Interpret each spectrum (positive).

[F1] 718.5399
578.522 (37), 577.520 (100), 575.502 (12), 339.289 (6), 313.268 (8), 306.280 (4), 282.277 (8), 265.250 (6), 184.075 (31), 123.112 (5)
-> The ion is C39H77NO8P+. tR 9.3 min.

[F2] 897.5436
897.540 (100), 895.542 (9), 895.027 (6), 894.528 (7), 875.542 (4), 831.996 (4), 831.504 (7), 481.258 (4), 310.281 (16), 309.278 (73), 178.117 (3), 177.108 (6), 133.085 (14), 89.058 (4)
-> Low-mass fragments fit 133.085 C6H13O3+, 89.058 C4H9O2+. Often a marker: 133.085 (polyethylene glycol unit); isomers are possible. Formula: undetermined. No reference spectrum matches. tR 8.1 min.

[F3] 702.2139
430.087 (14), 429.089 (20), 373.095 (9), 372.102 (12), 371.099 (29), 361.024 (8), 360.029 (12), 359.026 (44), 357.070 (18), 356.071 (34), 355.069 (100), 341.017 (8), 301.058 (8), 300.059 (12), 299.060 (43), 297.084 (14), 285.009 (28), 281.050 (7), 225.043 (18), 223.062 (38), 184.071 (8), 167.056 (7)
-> Likely siloxane background ion. tR 10.0 min.

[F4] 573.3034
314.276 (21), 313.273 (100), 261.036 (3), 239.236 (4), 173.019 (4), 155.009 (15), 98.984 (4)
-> Probably LPI 16:0, C25H49O12P, as [M+H]+. tR 6.7 min.
Assigned peaks: 313.273: C19H37O3+; 155.009: C3H8O5P+

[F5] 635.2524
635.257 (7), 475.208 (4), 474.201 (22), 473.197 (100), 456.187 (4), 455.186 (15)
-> Mass differences fit C6H10O5 to 473.197, C6H12O6 to 455.186. Formula: undetermined. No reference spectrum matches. tR 6.6 min.

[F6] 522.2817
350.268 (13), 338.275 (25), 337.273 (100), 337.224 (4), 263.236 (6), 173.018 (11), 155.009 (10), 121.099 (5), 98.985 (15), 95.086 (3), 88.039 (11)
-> Probably LPS 18:2, C24H44NO9P, as [M+H]+. tR 6.7 min.
Assigned peaks: 350.268: C21H36NO3+; 337.273: C21H37O3+; 263.236: C18H31O+; 155.009: C3H8O5P+; 88.039: C3H6NO2+

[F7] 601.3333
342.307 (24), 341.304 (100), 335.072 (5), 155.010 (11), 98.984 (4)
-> Probably LPI 18:0, C27H53O12P, as [M+H]+. tR 7.4 min.
Assigned peaks: 341.304: C21H41O3+; 335.072: C9H20O11P+; 155.010: C3H8O5P+; 98.984: H4O4P+

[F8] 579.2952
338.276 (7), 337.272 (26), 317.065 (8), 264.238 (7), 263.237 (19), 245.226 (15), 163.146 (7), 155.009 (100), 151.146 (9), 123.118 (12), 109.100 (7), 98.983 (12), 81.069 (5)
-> Tentative composition C32H44NaO8+. This scan alone may not settle the call. tR 6.6 min.
Assigned peaks: 337.272: C21H37O3+; 317.065: C16H13O7+; 245.226: C18H29+; 109.100: C8H13+; 81.069: C6H9+

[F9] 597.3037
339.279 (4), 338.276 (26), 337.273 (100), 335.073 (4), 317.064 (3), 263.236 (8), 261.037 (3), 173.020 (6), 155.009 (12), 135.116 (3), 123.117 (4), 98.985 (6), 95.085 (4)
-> A weak lead: LPI 18:2, C27H49O12P, [M+H]+. tR 6.6 min.
Assigned peaks: 337.273: C21H37O3+; 263.236: C18H31O+; 173.020: C3H10O6P+; 155.009: C3H8O5P+

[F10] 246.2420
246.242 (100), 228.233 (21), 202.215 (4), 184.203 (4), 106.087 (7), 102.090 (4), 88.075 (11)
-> The ion is C14H32NO2+. This scan alone may not settle the call. tR 5.1 min.

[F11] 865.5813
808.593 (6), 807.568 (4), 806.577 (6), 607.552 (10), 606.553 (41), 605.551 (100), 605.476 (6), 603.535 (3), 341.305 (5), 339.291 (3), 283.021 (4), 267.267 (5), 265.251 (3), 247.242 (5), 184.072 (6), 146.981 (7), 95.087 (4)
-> The ion is C45H86O13P+. tR 9.5 min.

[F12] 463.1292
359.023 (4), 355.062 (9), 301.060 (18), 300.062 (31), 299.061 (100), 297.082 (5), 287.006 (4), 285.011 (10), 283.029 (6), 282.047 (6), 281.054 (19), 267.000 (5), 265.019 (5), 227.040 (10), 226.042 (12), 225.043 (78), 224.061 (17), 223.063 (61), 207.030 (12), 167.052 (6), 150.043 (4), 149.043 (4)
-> Formula: undetermined. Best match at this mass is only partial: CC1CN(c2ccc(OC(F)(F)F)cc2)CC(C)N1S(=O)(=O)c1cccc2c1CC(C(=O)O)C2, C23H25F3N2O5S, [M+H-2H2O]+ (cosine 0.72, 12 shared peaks). tR 8.3 min.

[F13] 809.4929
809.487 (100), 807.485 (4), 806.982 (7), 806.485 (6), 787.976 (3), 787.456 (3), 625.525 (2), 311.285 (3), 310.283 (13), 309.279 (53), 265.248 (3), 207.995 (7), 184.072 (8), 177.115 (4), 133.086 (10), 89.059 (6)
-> Low-mass fragments fit 133.086 C6H13O3+, 89.059 C4H9O2+. Often a marker: 133.086 (polyethylene glycol unit); isomers are possible. Formula: undetermined. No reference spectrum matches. tR 8.2 min.

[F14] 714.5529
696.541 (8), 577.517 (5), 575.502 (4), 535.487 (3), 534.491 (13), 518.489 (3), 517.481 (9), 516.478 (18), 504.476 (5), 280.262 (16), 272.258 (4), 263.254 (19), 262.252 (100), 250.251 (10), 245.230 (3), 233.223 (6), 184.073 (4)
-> A weak lead: HexCer 34:2;O3, C40H75NO9, [M+H]+. tR 10.0 min.
Assigned peaks: 696.541: C40H74NO8+; 577.517: C37H69O4+; 516.478: C34H62NO2+; 504.476: C33H62NO2+; 280.262: C18H34NO+; 272.258: C16H34NO2+; 262.252: C18H32N+; 250.251: C17H32N+

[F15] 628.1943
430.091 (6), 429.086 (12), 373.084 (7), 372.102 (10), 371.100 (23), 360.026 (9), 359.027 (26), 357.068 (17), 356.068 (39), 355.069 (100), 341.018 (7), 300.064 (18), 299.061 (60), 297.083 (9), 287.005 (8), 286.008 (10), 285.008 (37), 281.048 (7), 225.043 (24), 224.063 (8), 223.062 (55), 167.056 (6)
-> Likely siloxane background ion. tR 9.5 min.

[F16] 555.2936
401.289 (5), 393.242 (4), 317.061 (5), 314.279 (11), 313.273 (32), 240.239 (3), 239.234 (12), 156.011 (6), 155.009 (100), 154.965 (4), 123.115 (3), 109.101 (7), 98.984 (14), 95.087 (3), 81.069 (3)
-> Probably LPI 16:0, C25H49O12P, as [M+H-H2O]+. tR 6.8 min.
Assigned peaks: 401.289: C22H41O6+; 317.061: C9H18O10P+; 313.273: C19H37O3+; 155.009: C3H8O5P+; 109.101: C8H13+; 98.984: H4O4P+

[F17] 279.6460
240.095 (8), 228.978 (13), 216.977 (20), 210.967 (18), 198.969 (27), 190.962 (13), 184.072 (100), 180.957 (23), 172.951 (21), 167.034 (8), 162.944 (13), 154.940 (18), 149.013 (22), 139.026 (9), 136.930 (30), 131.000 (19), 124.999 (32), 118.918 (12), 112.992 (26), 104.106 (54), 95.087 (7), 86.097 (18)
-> Likely inorganic or metal-containing ion. This scan alone may not settle the call. tR 6.8 min.

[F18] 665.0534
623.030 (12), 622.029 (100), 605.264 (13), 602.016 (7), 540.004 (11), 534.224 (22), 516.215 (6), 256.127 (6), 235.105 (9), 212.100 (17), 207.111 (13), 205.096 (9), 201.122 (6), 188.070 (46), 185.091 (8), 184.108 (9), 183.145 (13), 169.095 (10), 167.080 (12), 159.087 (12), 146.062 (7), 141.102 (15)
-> Low-mass fragments fit 141.102 C7H13N2O+. Formula: undetermined. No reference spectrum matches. tR 4.7 min.

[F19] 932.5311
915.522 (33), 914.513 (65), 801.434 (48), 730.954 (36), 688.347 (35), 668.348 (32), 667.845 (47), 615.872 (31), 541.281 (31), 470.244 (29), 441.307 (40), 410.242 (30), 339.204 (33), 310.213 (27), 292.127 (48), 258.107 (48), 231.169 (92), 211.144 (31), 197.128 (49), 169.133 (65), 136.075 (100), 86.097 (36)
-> Mass differences fit H2O to 914.513. Low-mass fragments fit 169.133 C9H17N2O+. Formula: undetermined. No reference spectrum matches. tR 5.5 min.

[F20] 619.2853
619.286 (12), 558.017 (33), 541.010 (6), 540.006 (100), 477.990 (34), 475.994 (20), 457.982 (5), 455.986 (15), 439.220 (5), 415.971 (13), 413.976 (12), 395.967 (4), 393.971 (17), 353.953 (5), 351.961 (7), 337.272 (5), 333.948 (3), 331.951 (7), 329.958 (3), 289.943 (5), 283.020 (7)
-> The ion is C27H49NaO12P+. This scan alone may not settle the call. Some main peaks are unassigned, so the spectrum may be mixed. tR 6.6 min.

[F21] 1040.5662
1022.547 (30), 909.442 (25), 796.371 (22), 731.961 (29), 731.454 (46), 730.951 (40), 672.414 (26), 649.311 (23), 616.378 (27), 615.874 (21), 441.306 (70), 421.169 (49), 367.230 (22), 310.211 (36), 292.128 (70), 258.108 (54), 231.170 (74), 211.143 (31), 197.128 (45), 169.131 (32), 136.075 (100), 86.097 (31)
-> Mass differences fit H2O to 1022.547. Low-mass fragments fit 86.097 C5H12N+. Often a marker: 86.097 (leucine or isoleucine immonium); isomers are possible. Formula: undetermined. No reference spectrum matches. tR 5.4 min.

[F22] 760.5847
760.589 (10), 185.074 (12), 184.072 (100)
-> C42H83NO8P+; most likely C42H82NO8P as [M+H]+. No structure assigned. Class: Glycerophospholipids. This scan alone may not settle the call. tR 8.4 min.
Assigned peaks: 760.589: C42H83NO8P+ (precursor); 184.072: C5H15NO4P+

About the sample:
Source given for the study: food metagenome
Instrument: maXis
Method: C18 RP-UHPLC, Bruker maXis Impact Q-TOF, positive mode LC-MS/MS
Extract: ethanol
Material: food and beverage
Title: Global Foodomics dataset 3500
Tags: food
